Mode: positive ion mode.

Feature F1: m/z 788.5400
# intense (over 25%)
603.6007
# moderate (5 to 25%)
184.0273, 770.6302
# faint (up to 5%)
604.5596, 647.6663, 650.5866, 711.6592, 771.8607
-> Best ion formula, uncertain: C42H79NO10P+. A better scan would help confirm this. Retention time: 1611 s.

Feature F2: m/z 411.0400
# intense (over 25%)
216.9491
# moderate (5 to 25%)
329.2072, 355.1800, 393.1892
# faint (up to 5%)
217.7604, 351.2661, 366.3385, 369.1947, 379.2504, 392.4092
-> Reads as inorganic or metal-containing ion. A better scan would help confirm this. Retention time: 1640 s.

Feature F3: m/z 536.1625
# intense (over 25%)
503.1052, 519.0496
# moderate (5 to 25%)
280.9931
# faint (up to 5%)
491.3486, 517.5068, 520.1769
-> Reads as siloxane background ion. A better scan would help confirm this. Retention time: 1627 s.

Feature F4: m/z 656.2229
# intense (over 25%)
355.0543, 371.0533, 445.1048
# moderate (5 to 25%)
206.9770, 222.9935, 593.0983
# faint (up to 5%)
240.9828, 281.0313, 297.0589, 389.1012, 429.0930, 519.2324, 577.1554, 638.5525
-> Reads as siloxane background ion. A better scan would help confirm this. Retention time: 1585 s.

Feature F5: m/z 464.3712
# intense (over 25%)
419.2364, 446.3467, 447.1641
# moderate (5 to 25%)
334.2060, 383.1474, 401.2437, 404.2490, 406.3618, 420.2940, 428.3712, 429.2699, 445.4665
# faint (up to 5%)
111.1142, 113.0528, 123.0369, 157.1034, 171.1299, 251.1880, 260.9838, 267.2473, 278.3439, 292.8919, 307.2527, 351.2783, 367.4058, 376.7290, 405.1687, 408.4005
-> Best ion formula, uncertain: C28H50NO4+. Some main peaks are unassigned, so the spectrum may be mixed. Retention time: 1663 s.

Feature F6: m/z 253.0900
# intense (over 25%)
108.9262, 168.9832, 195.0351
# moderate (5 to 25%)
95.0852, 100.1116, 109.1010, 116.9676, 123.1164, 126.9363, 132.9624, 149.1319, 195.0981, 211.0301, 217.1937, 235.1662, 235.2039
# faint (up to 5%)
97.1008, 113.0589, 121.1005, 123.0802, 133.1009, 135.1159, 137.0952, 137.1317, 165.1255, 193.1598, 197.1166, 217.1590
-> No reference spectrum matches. No confident formula. By mass alone: 149.1319 C11H17+, 123.1164 C9H15+, 109.1010 C8H13+, 95.0852 C7H11+. Retention time: 1568 s.

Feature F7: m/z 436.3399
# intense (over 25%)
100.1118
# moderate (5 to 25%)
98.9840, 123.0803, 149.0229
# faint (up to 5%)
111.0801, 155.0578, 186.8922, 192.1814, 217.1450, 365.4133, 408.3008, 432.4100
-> Best ion formula, uncertain: C26H46NO4+. The call may need more than this one scan. Retention time: 1607 s.

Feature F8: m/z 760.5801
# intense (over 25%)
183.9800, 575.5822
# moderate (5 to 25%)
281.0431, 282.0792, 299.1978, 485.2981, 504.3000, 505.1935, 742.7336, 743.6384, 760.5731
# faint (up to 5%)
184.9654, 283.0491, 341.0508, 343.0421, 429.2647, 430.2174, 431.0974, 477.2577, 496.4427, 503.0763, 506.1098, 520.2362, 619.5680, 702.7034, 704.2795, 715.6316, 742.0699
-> Best ion formula, uncertain: C42H83NO8P+. A better scan would help confirm this. Retention time: 1691 s.

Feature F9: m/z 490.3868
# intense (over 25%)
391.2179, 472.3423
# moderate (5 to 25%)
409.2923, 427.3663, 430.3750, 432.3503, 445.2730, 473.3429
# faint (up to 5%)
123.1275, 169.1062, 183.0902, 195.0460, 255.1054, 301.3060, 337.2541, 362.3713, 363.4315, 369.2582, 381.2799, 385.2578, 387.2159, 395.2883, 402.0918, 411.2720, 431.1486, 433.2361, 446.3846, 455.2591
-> Best ion formula, uncertain: C30H52NO4+. Some main peaks are unassigned, so the spectrum may be mixed. Retention time: 1657 s.

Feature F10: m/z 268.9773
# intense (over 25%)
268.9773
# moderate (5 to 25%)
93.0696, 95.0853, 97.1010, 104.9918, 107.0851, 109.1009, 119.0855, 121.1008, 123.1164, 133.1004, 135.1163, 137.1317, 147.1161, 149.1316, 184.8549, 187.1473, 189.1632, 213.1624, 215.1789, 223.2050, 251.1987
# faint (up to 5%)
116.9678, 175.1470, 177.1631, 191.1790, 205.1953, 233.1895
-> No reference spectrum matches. No confident formula. Retention time: 1603 s.

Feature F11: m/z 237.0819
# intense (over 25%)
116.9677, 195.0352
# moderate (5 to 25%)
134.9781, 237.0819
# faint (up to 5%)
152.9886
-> Probably not a sample metabolite as such: calcium adduct ion, CaC8H21O3S+. Retention time: 1586 s.

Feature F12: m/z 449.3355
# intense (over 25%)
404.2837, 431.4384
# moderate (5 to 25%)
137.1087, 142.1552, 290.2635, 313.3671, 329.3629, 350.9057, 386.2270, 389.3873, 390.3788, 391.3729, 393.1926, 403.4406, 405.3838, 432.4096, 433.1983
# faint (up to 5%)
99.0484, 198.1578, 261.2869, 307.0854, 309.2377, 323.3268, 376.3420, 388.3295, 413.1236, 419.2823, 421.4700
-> Best ion formula, uncertain: C26H45N2O4+. Some main peaks are unassigned, so the spectrum may be mixed. Retention time: 1654 s.

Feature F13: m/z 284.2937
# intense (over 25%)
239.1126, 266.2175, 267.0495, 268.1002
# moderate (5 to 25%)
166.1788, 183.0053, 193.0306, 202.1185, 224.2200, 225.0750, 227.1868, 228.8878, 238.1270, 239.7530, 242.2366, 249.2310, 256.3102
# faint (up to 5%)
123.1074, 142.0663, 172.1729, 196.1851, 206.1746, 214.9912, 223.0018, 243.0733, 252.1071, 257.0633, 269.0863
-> Best ion formula, uncertain: C18H38NO+. Some main peaks are unassigned, so the spectrum may be mixed. Retention time: 1575 s.

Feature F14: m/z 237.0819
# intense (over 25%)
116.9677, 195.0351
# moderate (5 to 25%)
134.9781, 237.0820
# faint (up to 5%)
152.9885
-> Probably not a sample metabolite as such: calcium adduct ion, CaC8H21O3S+. Retention time: 1652 s.

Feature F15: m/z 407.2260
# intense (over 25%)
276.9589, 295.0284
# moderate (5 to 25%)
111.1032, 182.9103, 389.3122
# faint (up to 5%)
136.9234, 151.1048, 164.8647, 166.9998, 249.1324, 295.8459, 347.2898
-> Composition C20H39O4S2+; not identified further. A better scan would help confirm this. Some main peaks are unassigned, so the spectrum may be mixed. Retention time: 1615 s.

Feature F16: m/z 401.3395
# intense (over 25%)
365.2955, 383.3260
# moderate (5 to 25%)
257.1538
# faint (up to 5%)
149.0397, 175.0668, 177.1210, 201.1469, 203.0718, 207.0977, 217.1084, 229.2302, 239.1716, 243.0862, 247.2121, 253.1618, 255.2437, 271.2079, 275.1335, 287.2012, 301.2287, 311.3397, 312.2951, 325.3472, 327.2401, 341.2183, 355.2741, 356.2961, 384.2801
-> Composition C27H45O2+; not identified further. A better scan would help confirm this. Retention time: 1637 s.

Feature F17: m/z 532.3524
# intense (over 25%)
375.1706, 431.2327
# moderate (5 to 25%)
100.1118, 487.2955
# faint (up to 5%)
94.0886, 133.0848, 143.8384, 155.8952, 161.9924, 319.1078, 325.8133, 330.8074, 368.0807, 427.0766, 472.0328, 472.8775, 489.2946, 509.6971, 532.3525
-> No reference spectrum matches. Formula candidates: C31H51NO4P+ (score 0.35, explains 68%). Mass differences fit C2H7N to 487.2955. By mass alone: 100.1118 C6H14N+. Retention time: 1570 s.

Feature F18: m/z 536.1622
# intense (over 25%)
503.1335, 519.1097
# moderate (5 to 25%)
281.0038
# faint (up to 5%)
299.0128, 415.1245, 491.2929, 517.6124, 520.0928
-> Reads as siloxane background ion. A better scan would help confirm this. Retention time: 1696 s.

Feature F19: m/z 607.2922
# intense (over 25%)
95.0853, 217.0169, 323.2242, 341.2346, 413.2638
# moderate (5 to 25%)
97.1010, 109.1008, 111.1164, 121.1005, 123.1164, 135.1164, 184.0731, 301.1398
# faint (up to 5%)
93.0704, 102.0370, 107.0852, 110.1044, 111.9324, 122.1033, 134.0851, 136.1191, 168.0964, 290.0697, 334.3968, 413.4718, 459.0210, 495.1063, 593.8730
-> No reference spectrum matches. No confident formula. By mass alone: 123.1164 C9H15+, 121.1005 C9H13+, 109.1008 C8H13+, 97.1010 C7H13+, 95.0853 C7H11+. Retention time: 1673 s.

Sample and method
Organism: Mus musculus
Mass spectrometer: LTQ Orbitrap Velos
Sample: material: lung; method: lipidomics LC-MS/MS positive mode, LTQ Orbitrap Velos; time: 4 days
Title: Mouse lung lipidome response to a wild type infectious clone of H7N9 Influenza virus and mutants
